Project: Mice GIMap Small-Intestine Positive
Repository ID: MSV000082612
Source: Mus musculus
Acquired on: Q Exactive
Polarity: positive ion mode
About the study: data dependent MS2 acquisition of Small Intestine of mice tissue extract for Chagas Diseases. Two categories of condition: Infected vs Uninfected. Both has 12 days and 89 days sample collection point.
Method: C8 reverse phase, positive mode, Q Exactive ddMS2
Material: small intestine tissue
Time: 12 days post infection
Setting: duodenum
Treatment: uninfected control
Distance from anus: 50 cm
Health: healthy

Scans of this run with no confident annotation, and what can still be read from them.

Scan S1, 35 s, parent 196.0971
Mid: 56.050 [C3H6N+]; 60.045 [C2H6NO+]; 147.044 [C9H7O2+ loss of CH7NO]; 147.113 | High: 70.065 [C4H8N+]; 83.060; 84.044 [C4H6NO+]; 86.096; 91.054 [C7H7+ benzyl/tropylium]; 119.049 [C8H7O+ loss of C2H7NO2]; 120.081 [C8H10N+ phenylalanine immonium]; 129.102; 130.086 [C6H12NO2+ loss of C4H2O]; 150.091 [C9H12NO+ loss of CH2O2]; 179.070 [C10H11O3+ loss of NH3] | Top: 84.081 [C5H10N+]; 136.076 [C8H10NO+ tyrosine immonium]; 137.060 [C8H9O2+ loss of C2H5NO]
Annotation: [M+H]+ of C10H13NO3, probably Tyrosine methyl ester, COC(=O)C(N)Cc1ccc(O)cc1.
Possible structures for C10H13NO3 [M+H]+ (probability): Tyrosine methyl ester, COC(=O)C(N)Cc1ccc(O)cc1 (70%) | N-Acetyldopamine, CC(=O)NCCc1ccc(O)c(O)c1 (4%) | not listed (26%)

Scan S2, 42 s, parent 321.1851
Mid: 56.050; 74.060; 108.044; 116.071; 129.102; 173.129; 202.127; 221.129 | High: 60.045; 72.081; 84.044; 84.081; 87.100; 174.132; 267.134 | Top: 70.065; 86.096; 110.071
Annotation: Small ions: 173.129 C8H17N2O2+, 129.102 C6H13N2O+, 116.071 C5H10NO2+, 110.071 C5H8N3+, 108.044 C6H6NO+, 86.096 C5H12N+, 84.081 C5H10N+, 84.044 C4H6NO+, 74.060 C3H8NO+, 72.081 C4H10N+, 70.065 C4H8N+, 60.045 C2H6NO+, 56.050 C3H6N+.

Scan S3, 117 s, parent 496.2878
Mid: 60.045 [C2H6NO+]; 72.081 [C4H10N+]; 83.060 [C4H7N2+]; 84.044 [C4H6NO+]; 84.081 [C5H10N+]; 86.096 [C5H12N+]; 93.045 [C5H5N2+]; 120.081 [C8H10N+]; 129.102 [C6H13N2O+]; 136.076 [C8H10NO+]; 155.093 [C6H11N4O+]; 156.077 [C6H10N3O2+]; 249.098 [C11H13N4O3+]; 365.192; 496.286 [precursor] | High: 70.065 [C4H8N+]; 266.125 [C11H16N5O3+] | Top: 110.071 [C5H8N3+]
Annotation: Best ion formula, uncertain: C22H38N7O6+.

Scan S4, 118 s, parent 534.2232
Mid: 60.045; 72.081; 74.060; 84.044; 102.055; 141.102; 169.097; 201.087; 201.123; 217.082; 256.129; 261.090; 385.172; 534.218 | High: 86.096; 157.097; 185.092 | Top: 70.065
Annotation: Small ions: 169.097 C8H13N2O2+, 157.097 C7H13N2O2+, 141.102 C7H13N2O+, 102.055 C4H8NO2+, 86.096 C5H12N+, 84.044 C4H6NO+, 74.060 C3H8NO+, 72.081 C4H10N+, 70.065 C4H8N+, 60.045 C2H6NO+. Candidate ion formulas, none certain: C29H32N3O7+ (95% of fragment height); C21H36N5O9S+ (100% of fragment height).

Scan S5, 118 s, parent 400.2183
Mid: 56.050 [C3H6N+]; 83.060 [C4H7N2+]; 84.044 [C4H6NO+]; 84.081 [C5H10N+]; 116.071 [C5H10NO2+]; 127.087 [C6H11N2O+]; 129.102 [C6H13N2O+]; 156.077 [C6H10N3O2+]; 173.092 [C7H13N2O3+]; 186.087 [C7H12N3O3+]; 230.114 [C9H16N3O4+]; 244.129 [C10H18N3O4+]; 251.150 [C12H19N4O2+]; 285.162 | High: 72.081 [C4H10N+]; 86.096 [C5H12N+] | Top: 70.065 [C4H8N+]; 110.071 [C5H8N3+]
Annotation: Ion C17H30N5O6+, likely [M+H]+ of C17H29N5O6; structure open.

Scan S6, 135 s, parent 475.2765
Mid: 56.050 [C3H6N+]; 74.060 [C3H8NO+]; 84.044 [C4H6NO+]; 84.081 [C5H10N+]; 102.055 [C4H8NO2+]; 110.071 [C5H8N3+]; 120.081 [C8H10N+]; 129.102 [C6H13N2O+]; 132.102 [C6H14NO2+]; 187.108 [C8H15N2O3+]; 197.129 [C10H17N2O2+]; 201.124 [C9H17N2O3+]; 215.139 [C10H19N2O3+]; 229.155 [C11H21N2O3+] | High: 72.081 [C4H10N+]; 243.134 [C11H19N2O4+] | Top: 70.065 [C4H8N+]; 86.096 [C5H12N+]
Annotation: Best ion formula, uncertain: C21H39N4O8+. This ion alone may not settle the call.

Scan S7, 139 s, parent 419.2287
Mid: 74.060 [C3H8NO+]; 84.044 [C4H6NO+]; 84.081 [C5H10N+]; 101.071 [C4H9N2O+]; 110.071 [C5H8N3+]; 132.081 [C9H10N+]; 159.092 [C10H11N2+]; 205.097 [C11H13N2O2+]; 260.139 [C14H18N3O2+]; 288.134 [C15H18N3O3+]; 419.231 [precursor] | High: 72.081 [C4H10N+]; 120.081 [C8H10N+]; 187.144 [C9H19N2O2+]; 188.071 [C11H10NO2+]; 215.139 [C10H19N2O3+] | Top: 70.065 [C4H8N+]; 86.096 [C5H12N+]
Annotation: Ion C21H31N4O5+, likely [M+H]+ of C21H30N4O5; structure open.
Possible structures for C21H30N4O5 [M+H]+ (probability): CCC(C)C(N)C(=O)NC(C(=O)NC(Cc1c[nH]c2ccccc12)C(=O)O)C(C)O (19%) | not listed (81%)

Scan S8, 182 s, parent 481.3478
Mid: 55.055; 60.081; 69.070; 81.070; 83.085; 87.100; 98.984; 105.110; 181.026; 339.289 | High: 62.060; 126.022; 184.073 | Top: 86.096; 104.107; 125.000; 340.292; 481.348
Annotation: Ion formula C24H51NO6P+; adduct and structure open. Likely class: Glycerophospholipids. What was isolated is the M+1 isotope of that ion.

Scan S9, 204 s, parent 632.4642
Low: 67.054; 81.070; 614.454 | Mid: 60.081 [C3H10N+]; 71.073; 98.984 [H4O4P+]; 632.465 [precursor] | High: 125.000 [C2H6O4P+] | Top: 86.096 [C5H12N+]; 104.107 [C5H14NO+]; 184.073 [C5H15NO4P+]
Annotation: Likely the lipid LPC 26:2 (C34H66NO7P, [M+H]+).

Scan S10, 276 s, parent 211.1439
Mid: 56.050 [C3H6N+]; 81.070 [C6H9+]; 84.045 [C4H6NO+]; 84.080 [C5H10N+]; 95.085 [C7H11+]; 110.071; 122.071; 137.045; 165.113; 183.113 [C9H15N2O2+ loss of C2H4]; 183.148 [C10H19N2O+ loss of CO] | High: 72.081 [C4H10N+]; 98.060 [C5H8NO+]; 124.087; 193.973 | Top: 70.065 [C4H8N+]; 86.096 [C5H12N+]; 211.143 [precursor]
Annotation: Ion C11H19N2O2+, likely [M+H]+ of C11H18N2O2; structure open.
Possible structures for C11H18N2O2 [M+H]+ (probability): Cyclo(proline-leucine), CC(C)CC1NC(=O)C2CCCN2C1=O (48%) | not listed (52%)

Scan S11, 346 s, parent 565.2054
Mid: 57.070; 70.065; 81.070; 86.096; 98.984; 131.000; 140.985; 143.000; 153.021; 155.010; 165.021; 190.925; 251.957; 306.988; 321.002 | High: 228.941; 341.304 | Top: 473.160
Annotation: Small ions: 86.096 C5H12N+, 81.070 C6H9+, 70.065 C4H8N+, 57.070 C4H9+.

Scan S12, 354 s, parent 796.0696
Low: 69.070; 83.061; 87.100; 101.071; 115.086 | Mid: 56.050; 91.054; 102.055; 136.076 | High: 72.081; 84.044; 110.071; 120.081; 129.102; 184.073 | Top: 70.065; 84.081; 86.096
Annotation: Small ions: 136.076 C8H10NO+, 129.102 C6H13N2O+, 120.081 C8H10N+, 110.071 C5H8N3+, 102.055 C4H8NO2+, 91.054 C7H7+, 86.096 C5H12N+, 84.081 C5H10N+, 84.044 C4H6NO+, 72.081 C4H10N+, 70.065 C4H8N+, 56.050 C3H6N+.

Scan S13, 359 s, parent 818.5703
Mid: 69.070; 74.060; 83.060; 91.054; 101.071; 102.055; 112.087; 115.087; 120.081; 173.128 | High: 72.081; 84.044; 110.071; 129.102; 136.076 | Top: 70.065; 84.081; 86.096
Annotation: Small ions: 173.128 C8H17N2O2+, 136.076 C8H10NO+, 129.102 C6H13N2O+, 120.081 C8H10N+, 115.087 C5H11N2O+, 112.087 C5H10N3+, 110.071 C5H8N3+, 102.055 C4H8NO2+, 101.071 C4H9N2O+, 91.054 C7H7+, 86.096 C5H12N+, 84.081 C5H10N+, 84.044 C4H6NO+, 83.060 C4H7N2+, 74.060 C3H8NO+, 72.081 C4H10N+, 70.065 C4H8N+, 69.070 C5H9+.

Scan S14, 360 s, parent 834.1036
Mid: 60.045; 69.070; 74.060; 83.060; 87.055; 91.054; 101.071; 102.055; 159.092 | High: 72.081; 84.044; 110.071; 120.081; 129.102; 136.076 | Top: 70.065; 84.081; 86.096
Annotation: Small ions: 159.092 C10H11N2+, 136.076 C8H10NO+, 129.102 C6H13N2O+, 120.081 C8H10N+, 110.071 C5H8N3+, 102.055 C4H8NO2+, 101.071 C4H9N2O+, 91.054 C7H7+, 87.055 C3H7N2O+, 86.096 C5H12N+, 84.081 C5H10N+, 84.044 C4H6NO+, 83.060 C4H7N2+, 74.060 C3H8NO+, 72.081 C4H10N+, 70.065 C4H8N+, 69.070 C5H9+, 60.045 C2H6NO+.

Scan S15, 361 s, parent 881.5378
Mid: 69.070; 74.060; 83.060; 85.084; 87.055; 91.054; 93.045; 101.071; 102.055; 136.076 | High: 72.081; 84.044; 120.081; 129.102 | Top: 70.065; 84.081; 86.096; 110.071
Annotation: Small ions: 136.076 C8H10NO+, 129.102 C6H13N2O+, 120.081 C8H10N+, 110.071 C5H8N3+, 102.055 C4H8NO2+, 101.071 C4H9N2O+, 93.045 C5H5N2+, 91.054 C7H7+, 87.055 C3H7N2O+, 86.096 C5H12N+, 84.081 C5H10N+, 84.044 C4H6NO+, 83.060 C4H7N2+, 74.060 C3H8NO+, 72.081 C4H10N+, 70.065 C4H8N+, 69.070 C5H9+.

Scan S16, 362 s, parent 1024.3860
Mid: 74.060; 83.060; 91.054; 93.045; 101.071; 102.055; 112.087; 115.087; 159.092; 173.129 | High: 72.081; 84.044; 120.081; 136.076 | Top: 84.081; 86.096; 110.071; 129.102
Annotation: Small ions: 173.129 C8H17N2O2+, 159.092 C10H11N2+, 136.076 C8H10NO+, 129.102 C6H13N2O+, 120.081 C8H10N+, 115.087 C5H11N2O+, 112.087 C5H10N3+, 110.071 C5H8N3+, 102.055 C4H8NO2+, 101.071 C4H9N2O+, 93.045 C5H5N2+, 91.054 C7H7+, 86.096 C5H12N+, 84.081 C5H10N+, 84.044 C4H6NO+, 83.060 C4H7N2+, 74.060 C3H8NO+, 72.081 C4H10N+.

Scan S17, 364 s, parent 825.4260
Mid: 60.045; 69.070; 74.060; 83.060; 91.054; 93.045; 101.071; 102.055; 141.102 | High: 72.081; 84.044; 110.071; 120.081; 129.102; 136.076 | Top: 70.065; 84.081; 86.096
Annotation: Small ions: 141.102 C7H13N2O+, 136.076 C8H10NO+, 129.102 C6H13N2O+, 120.081 C8H10N+, 110.071 C5H8N3+, 102.055 C4H8NO2+, 101.071 C4H9N2O+, 93.045 C5H5N2+, 91.054 C7H7+, 86.096 C5H12N+, 84.081 C5H10N+, 84.044 C4H6NO+, 83.060 C4H7N2+, 74.060 C3H8NO+, 72.081 C4H10N+, 70.065 C4H8N+, 69.070 C5H9+, 60.045 C2H6NO+.

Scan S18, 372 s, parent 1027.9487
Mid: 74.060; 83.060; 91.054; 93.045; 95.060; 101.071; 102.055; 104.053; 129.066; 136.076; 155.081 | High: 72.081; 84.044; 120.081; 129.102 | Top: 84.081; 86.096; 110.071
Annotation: Small ions: 155.081 C7H11N2O2+, 136.076 C8H10NO+, 129.102 C6H13N2O+, 129.066 C5H9N2O2+, 120.081 C8H10N+, 110.071 C5H8N3+, 102.055 C4H8NO2+, 101.071 C4H9N2O+, 95.060 C5H7N2+, 93.045 C5H5N2+, 91.054 C7H7+, 86.096 C5H12N+, 84.081 C5H10N+, 84.044 C4H6NO+, 83.060 C4H7N2+, 74.060 C3H8NO+, 72.081 C4H10N+.

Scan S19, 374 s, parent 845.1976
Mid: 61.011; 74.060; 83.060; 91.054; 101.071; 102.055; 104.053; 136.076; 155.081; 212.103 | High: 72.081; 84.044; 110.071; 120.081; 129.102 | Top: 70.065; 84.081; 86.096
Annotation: Small ions: 155.081 C7H11N2O2+, 136.076 C8H10NO+, 129.102 C6H13N2O+, 120.081 C8H10N+, 110.071 C5H8N3+, 102.055 C4H8NO2+, 101.071 C4H9N2O+, 91.054 C7H7+, 86.096 C5H12N+, 84.081 C5H10N+, 84.044 C4H6NO+, 83.060 C4H7N2+, 74.060 C3H8NO+, 72.081 C4H10N+, 70.065 C4H8N+.
